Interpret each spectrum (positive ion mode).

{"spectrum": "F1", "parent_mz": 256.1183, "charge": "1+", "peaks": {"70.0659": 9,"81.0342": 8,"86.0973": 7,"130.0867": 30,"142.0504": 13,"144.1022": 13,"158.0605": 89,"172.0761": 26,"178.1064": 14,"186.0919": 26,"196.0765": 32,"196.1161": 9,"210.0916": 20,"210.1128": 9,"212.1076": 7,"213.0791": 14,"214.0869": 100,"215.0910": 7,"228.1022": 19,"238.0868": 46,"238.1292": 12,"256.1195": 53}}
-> Best ion formula, uncertain: C12H18NO5+. A better scan would help confirm this. Elutes at 8.8 min.

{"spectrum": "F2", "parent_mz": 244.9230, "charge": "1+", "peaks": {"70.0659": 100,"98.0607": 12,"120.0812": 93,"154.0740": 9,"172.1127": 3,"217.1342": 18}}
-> Unassigned. Elutes at 8.8 min.

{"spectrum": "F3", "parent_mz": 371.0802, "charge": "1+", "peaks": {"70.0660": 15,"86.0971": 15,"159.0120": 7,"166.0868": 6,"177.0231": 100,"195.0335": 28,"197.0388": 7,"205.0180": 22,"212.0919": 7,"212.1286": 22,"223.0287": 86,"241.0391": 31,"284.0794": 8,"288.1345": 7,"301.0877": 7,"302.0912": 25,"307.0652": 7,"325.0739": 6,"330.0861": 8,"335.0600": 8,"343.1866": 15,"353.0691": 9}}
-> Best ion formula, uncertain: C19H16ClN2O4+. Elutes at 8.8 min.
Peak formulas, by exact mass: 70.0660 C4H8N+ | 166.0868 C9H12NO2+ | 177.0231 C9H6ClN2+ (C10H10O4 lost) | 195.0335 C9H8ClN2O+ (C10H8O3 lost) | 205.0180 C10H6ClN2O+ (C9H10O3 lost) | 223.0287 C10H8ClN2O2+ (C9H8O2 lost) | 241.0391 C10H10ClN2O3+ (C9H6O lost) | 307.0652 C18H12ClN2O+ (CH2O2 + H2O lost) | 335.0600 C19H12ClN2O2+ (2 H2O lost)

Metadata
Source given for the study: cereal vinegar sediment (food)
Mass spectrometer: Q Exactive HF-X
Sample metadata: method: positive mode, HSS T3, Q Exactive HF-X; material: cereal vinegar sediment; extract: 80% methanol
Data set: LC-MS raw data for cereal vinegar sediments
